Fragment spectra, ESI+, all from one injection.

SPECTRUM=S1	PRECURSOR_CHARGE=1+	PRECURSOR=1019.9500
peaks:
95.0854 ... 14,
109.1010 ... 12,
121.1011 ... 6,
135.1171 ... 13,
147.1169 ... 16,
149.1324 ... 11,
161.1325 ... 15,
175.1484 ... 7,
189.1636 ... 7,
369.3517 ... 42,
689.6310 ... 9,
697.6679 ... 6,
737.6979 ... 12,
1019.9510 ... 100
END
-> Ion C72H123O2+, likely [M+H]+ of C72H122O2; structure open. This scan alone may not settle the call. Retention 1747 s.
Peak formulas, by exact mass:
- m/z 1019.9510 precursor
- m/z 737.6979 C54H89+
- m/z 369.3517 C27H45+
- m/z 189.1636 C14H21+
- m/z 175.1484 C13H19+
- m/z 161.1325 C12H17+
- m/z 149.1324 C11H17+
- m/z 147.1169 C11H15+
- m/z 135.1171 C10H15+
- m/z 121.1011 C9H13+
- m/z 109.1010 C8H13+
- m/z 95.0854 C7H11+
Chance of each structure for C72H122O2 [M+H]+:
- CC(C)CCCC(C)C1CCC2C3CC=C4CC(CCCCCCCCC=CCCCCCCCC(=O)OC5CCC6(C)C(=CCC7C6CCC6(C)C(C(C)CCCC(C)C)CCC76)C5)CCC4(C)C3CCC12C (25%)
- other (75%)

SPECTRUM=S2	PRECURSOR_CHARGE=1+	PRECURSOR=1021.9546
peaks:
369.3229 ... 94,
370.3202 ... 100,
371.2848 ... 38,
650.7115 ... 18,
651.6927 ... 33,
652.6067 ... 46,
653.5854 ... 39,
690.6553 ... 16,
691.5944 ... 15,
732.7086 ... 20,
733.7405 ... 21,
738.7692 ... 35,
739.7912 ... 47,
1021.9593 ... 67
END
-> Tentative composition C72H123O2+. The selected precursor is its M+2 isotope peak. Retention 1750 s.

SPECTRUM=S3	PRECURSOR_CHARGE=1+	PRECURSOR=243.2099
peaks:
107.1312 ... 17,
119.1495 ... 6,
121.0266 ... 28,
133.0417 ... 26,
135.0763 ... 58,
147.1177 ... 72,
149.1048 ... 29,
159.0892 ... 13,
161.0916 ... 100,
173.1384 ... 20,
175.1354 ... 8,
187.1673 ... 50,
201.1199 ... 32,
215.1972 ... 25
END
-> Composition C18H27+; not identified further. This scan alone may not settle the call. Much of the strong signal is not assigned to this ion. Retention 1750 s.

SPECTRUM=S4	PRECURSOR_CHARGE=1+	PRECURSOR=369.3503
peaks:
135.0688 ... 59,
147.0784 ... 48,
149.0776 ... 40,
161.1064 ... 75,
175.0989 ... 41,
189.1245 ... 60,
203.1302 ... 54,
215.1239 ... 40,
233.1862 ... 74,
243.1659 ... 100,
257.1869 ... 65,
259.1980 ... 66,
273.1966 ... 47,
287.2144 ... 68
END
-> Composition C27H45+; not identified further. This scan alone may not settle the call. Much of the strong signal is not assigned to this ion. Retention 1751 s.

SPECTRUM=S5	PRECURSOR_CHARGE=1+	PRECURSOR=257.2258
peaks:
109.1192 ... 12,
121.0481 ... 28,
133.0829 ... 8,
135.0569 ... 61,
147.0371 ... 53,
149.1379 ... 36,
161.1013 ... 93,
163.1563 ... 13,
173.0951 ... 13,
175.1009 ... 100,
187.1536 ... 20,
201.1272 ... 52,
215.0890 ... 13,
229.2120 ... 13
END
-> Composition C19H29+; not identified further. This scan alone may not settle the call. Much of the strong signal is not assigned to this ion. Retention 1752 s.

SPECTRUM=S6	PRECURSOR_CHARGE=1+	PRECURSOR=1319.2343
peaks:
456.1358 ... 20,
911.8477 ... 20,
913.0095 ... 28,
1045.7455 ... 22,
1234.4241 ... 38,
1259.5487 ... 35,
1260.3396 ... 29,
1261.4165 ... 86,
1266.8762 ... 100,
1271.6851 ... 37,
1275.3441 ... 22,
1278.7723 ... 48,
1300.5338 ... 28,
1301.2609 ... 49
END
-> Tentative composition C90H160NO4+. This ion alone may not settle the call. Much of the strong signal is not assigned to this ion. Retention 1756 s.

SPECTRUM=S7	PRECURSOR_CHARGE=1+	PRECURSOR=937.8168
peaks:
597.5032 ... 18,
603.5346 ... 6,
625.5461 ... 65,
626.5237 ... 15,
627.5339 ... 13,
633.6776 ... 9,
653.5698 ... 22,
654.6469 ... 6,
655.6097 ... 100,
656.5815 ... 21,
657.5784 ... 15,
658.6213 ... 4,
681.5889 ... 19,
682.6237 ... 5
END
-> Composition C59H110NaO6+; not identified further. This scan alone may not settle the call. Retention 1758 s.

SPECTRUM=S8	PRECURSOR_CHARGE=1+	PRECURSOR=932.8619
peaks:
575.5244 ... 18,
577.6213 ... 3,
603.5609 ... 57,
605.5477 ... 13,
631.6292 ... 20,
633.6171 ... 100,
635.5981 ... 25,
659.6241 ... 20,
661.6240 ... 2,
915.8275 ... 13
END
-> Tentative composition C59H114NO6+. Retention 1758 s.
Peak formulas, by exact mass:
- m/z 635.5981 C41H79O4+
- m/z 633.6171 C42H81O3+
- m/z 605.5477 C39H73O4+
- m/z 603.5609 C39H73NO3+•
- m/z 575.5244 C34H71O6+

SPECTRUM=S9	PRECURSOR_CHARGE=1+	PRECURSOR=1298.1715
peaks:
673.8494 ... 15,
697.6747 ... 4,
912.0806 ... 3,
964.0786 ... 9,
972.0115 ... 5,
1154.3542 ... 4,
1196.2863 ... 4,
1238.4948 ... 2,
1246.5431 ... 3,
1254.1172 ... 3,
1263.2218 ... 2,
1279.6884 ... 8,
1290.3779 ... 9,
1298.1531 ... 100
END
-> Tentative composition C90H153O4+. This ion alone may not settle the call. Retention 1758 s.

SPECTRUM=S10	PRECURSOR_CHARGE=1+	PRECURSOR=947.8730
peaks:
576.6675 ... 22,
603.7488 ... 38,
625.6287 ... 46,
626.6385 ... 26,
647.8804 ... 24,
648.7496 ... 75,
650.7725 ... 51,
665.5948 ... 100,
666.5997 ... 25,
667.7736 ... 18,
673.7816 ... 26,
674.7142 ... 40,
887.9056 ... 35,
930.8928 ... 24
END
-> Tentative composition C59H115N2O6+. This scan alone may not settle the call. Retention 1758 s.

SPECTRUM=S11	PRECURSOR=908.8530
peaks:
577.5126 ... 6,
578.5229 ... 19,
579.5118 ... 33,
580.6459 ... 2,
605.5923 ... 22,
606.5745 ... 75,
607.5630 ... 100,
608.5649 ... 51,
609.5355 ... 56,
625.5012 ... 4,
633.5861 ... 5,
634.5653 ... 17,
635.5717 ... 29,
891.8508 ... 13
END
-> Tentative composition C57H112NO6+. The selected precursor is its M+2 isotope peak. Retention 1761 s.

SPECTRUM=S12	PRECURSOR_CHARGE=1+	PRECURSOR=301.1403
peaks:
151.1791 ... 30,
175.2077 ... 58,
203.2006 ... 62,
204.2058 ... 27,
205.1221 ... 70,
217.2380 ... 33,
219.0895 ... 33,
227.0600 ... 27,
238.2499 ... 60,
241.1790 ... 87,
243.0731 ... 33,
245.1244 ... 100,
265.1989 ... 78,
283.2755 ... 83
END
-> Tentative composition C16H22NaO4+. This scan alone may not settle the call. Retention 1762 s.

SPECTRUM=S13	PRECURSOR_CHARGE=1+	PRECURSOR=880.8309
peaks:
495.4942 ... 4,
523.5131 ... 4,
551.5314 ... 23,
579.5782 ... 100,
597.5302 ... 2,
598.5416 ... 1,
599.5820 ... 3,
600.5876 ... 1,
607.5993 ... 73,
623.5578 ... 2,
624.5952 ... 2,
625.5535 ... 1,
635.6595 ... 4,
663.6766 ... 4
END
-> Composition C55H110NO6+; not identified further. Retention 1763 s.

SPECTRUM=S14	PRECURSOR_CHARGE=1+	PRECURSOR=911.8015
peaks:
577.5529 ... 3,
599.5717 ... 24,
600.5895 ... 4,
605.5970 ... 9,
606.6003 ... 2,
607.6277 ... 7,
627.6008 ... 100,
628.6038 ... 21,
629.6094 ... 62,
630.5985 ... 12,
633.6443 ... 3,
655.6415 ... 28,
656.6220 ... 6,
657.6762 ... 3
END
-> Composition C57H108NaO6+; not identified further. This scan alone may not settle the call. Retention 1765 s.

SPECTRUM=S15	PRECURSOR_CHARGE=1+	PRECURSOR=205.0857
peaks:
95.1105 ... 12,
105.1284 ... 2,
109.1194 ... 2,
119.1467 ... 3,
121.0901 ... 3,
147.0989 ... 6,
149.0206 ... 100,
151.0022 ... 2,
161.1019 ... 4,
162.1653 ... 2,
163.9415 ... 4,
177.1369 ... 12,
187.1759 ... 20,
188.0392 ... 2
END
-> Composition C12H13O3+; not identified further. This scan alone may not settle the call. Much of the strong signal is not assigned to this ion. Retention 1777 s.

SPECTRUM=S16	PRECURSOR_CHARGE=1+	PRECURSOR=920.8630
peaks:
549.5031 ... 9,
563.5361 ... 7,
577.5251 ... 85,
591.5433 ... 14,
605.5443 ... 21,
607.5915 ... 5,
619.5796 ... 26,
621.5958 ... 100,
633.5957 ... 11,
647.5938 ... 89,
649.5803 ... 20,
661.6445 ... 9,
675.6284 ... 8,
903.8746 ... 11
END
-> Composition C58H114NO6+; not identified further. Retention 1779 s.

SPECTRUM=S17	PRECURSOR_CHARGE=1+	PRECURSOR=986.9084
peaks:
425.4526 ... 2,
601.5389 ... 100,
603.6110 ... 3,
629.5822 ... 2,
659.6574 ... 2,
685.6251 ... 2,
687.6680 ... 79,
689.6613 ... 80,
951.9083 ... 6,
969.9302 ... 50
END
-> Tentative composition C63H120NO6+. Retention 1803 s.

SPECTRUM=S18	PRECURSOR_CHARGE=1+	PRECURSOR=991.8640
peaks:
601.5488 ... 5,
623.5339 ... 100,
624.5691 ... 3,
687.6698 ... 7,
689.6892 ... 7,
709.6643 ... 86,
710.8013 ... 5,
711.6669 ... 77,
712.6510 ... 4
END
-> Composition C63H116NaO6+; not identified further. This scan alone may not settle the call. Retention 1805 s.

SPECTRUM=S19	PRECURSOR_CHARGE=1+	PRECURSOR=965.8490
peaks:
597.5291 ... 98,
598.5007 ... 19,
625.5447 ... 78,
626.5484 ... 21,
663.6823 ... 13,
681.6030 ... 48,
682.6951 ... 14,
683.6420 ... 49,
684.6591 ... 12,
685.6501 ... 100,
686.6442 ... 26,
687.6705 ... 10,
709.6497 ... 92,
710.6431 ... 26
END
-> Tentative composition C61H114NaO6+. Retention 1807 s.
Peak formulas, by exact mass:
- m/z 685.6501 C46H85O3+
- m/z 663.6823 C48H87+

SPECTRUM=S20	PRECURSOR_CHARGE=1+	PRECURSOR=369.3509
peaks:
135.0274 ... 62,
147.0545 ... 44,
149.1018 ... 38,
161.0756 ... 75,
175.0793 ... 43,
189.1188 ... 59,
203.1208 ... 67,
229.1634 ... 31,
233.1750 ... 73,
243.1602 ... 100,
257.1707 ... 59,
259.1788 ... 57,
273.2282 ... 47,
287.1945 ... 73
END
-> Tentative composition C27H45+. This scan alone may not settle the call. Much of the strong signal is not assigned to this ion. Retention 1809 s.

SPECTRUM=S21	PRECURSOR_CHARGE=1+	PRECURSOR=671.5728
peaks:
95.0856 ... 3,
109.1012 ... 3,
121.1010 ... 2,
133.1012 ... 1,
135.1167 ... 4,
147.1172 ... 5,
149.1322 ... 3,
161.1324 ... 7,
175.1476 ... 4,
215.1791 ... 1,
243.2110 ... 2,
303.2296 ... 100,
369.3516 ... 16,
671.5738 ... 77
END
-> A weak lead: CE 18:2, C45H76O2, [M+Na]+. Retention 1814 s.
Peak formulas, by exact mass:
- m/z 671.5738 precursor
- m/z 369.3516 C27H45+
- m/z 303.2296 C18H32NaO2+
- m/z 161.1324 C12H17+
- m/z 147.1172 C11H15+
- m/z 135.1167 C10H15+

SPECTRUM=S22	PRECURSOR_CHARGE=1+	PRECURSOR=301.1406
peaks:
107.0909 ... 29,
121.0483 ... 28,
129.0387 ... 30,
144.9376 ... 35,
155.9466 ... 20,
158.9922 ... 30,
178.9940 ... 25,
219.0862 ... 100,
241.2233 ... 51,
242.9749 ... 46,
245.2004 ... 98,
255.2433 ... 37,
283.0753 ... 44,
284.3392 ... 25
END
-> Tentative composition C16H22NaO4+. This scan alone may not settle the call. Retention 1822 s.

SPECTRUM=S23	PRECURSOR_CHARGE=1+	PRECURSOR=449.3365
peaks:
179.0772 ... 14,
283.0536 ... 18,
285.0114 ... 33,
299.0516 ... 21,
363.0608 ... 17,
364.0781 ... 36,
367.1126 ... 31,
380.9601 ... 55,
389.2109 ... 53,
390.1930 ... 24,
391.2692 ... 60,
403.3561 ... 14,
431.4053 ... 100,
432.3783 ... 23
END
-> Tentative composition C26H45N2O4+. This scan alone may not settle the call. Much of the strong signal is not assigned to this ion. Retention 1836 s.

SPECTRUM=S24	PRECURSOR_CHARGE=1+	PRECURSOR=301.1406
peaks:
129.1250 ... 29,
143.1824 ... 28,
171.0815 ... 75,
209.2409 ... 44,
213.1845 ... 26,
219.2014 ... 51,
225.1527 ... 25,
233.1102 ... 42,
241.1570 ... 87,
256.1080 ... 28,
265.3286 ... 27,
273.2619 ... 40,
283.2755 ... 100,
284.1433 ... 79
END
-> Composition C16H22NaO4+; not identified further. This scan alone may not settle the call. Retention 1850 s.

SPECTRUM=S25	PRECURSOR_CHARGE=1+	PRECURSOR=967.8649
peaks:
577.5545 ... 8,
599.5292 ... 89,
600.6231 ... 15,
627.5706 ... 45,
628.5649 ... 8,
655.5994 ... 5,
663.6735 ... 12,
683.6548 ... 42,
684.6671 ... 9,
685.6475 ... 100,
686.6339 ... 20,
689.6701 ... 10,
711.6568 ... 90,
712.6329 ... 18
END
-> Tentative composition C63H115O6+. This scan alone may not settle the call. Retention 1851 s.

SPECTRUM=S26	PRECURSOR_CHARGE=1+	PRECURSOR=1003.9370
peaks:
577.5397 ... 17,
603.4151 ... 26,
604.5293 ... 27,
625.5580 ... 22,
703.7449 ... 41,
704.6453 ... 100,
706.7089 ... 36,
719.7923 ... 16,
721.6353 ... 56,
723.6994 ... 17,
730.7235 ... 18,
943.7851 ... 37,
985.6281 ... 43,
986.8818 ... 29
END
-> Tentative composition C63H123N2O6+. This ion alone may not settle the call. Retention 1854 s.
Peak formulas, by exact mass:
- m/z 723.6994 C45H91N2O4+
- m/z 721.6353 C45H85O6+
- m/z 706.7089 C46H92NO3+
- m/z 704.6453 C44H84N2O4+•
- m/z 703.7449 C47H95N2O+
- m/z 604.5293 C38H70NO4+

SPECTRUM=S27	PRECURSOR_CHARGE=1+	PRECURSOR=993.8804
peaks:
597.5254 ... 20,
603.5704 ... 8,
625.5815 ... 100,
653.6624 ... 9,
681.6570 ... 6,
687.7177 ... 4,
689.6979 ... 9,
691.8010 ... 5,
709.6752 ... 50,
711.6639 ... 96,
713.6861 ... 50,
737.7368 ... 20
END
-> Composition C63H118NaO6+; not identified further. This scan alone may not settle the call. Retention 1855 s.

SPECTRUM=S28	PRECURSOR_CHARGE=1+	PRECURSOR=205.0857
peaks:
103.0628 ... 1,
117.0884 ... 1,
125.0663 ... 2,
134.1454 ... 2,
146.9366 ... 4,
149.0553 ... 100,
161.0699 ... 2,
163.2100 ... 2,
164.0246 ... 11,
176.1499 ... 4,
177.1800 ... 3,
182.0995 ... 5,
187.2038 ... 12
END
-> Tentative composition C12H13O3+. This scan alone may not settle the call. Much of the strong signal is not assigned to this ion. Retention 1867 s.

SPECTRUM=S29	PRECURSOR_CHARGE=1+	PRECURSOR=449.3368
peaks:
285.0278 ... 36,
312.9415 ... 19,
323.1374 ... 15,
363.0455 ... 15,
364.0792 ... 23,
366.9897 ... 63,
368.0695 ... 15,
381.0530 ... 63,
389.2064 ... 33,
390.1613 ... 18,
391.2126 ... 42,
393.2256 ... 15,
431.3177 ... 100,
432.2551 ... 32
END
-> Tentative composition C26H45N2O4+. This scan alone may not settle the call. Much of the strong signal is not assigned to this ion. Retention 1888 s.

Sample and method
Species: Homo sapiens
Acquired on: LTQ Velos ETD
Study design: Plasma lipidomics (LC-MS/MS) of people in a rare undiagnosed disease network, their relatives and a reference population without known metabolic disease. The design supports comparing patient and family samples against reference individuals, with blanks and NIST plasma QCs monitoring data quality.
Sample: method: LC-MS/MS lipidomics positive mode; clinical group: undiagnosed disease network participant (proband or relative); material: blood plasma
Data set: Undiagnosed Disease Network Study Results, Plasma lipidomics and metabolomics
